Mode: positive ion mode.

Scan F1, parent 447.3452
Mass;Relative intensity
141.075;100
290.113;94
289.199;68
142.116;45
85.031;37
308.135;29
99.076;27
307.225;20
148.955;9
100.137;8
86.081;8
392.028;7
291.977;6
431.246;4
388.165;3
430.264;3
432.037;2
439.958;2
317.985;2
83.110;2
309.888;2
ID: Tentative composition C28H47O4+. Some main peaks are unassigned, so the spectrum may be mixed. RT = 25.2 min

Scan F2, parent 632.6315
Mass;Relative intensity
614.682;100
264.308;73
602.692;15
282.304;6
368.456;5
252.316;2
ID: Likely inorganic or metal-containing ion. Estimated probability 0.80. RT = 25.3 min

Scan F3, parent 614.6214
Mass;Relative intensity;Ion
264.268;100;C18H34N+
614.622;17;C42H80NO+ precursor
ID: Likely the lipid Cer 42:1;O2 (C42H83NO3, [M+H-2H2O]+). Estimated probability 0.88. RT = 25.3 min

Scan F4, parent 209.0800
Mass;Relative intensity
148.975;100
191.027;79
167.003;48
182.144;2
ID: Ion formula C11H13O4+; adduct and structure open. A better scan would help confirm this. Some main peaks are unassigned, so the spectrum may be mixed. RT = 25.4 min

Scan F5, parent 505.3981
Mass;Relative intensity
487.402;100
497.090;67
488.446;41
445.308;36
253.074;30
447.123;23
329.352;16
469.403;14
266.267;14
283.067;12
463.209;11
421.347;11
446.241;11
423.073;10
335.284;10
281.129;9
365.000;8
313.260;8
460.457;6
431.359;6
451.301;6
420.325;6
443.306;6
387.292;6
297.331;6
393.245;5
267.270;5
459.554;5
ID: Ion formula C30H53N2O4+; adduct and structure open. A better scan would help confirm this. RT = 25.4 min

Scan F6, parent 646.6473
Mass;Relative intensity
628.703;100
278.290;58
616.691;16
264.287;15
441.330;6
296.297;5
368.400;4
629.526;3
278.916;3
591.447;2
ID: Ion formula C43H84NO2+; adduct and structure open. A better scan would help confirm this. Some main peaks are unassigned, so the spectrum may be mixed. RT = 25.5 min

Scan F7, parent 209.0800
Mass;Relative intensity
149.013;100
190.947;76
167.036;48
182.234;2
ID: Ion formula C11H13O4+; adduct and structure open. A better scan would help confirm this. Some main peaks are unassigned, so the spectrum may be mixed. RT = 25.6 min

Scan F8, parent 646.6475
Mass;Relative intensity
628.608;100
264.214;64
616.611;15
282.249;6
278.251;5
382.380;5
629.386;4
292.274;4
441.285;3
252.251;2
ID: Ion formula C43H84NO2+; adduct and structure open. A better scan would help confirm this. Some main peaks are unassigned, so the spectrum may be mixed. RT = 25.6 min

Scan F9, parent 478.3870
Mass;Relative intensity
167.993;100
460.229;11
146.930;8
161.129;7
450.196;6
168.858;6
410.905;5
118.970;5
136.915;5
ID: Tentative composition C29H52NO4+. A better scan would help confirm this. RT = 25.7 min

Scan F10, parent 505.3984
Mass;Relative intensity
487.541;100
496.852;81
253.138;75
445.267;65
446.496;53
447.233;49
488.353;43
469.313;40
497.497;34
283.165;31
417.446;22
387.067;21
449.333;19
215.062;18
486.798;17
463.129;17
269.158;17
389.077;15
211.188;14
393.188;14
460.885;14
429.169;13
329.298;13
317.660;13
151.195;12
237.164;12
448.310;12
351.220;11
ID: Likely siloxane background ion. A better scan would help confirm this. Estimated probability 0.93. RT = 25.8 min

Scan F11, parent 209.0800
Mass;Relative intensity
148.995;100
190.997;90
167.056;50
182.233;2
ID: Tentative composition C11H13O4+. A better scan would help confirm this. Some main peaks are unassigned, so the spectrum may be mixed. RT = 25.9 min

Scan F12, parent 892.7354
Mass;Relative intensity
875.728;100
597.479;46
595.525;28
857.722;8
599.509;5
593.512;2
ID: Tentative composition C57H98NO6+. A better scan would help confirm this. RT = 25.9 min

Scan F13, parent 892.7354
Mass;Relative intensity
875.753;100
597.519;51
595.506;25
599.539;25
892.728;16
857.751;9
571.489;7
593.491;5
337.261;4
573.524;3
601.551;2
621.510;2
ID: Tentative composition C57H98NO6+. A better scan would help confirm this. RT = 26.1 min

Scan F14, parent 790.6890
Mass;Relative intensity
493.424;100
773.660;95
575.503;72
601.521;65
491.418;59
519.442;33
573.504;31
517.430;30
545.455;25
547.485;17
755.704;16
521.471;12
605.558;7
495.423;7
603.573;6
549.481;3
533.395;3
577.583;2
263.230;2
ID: Ion formula C49H92NO6+; adduct and structure open. RT = 26.1 min

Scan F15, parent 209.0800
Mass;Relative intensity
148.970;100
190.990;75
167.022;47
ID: Tentative composition C11H13O4+. A better scan would help confirm this. Some main peaks are unassigned, so the spectrum may be mixed. RT = 26.2 min

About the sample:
Species: Homo sapiens
Acquired on: LTQ Velos ETD
Study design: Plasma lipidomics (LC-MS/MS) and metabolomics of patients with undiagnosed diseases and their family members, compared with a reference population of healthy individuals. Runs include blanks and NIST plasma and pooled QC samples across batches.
Material: blood plasma
Method: LC-MS/MS lipidomics, positive mode
Clinical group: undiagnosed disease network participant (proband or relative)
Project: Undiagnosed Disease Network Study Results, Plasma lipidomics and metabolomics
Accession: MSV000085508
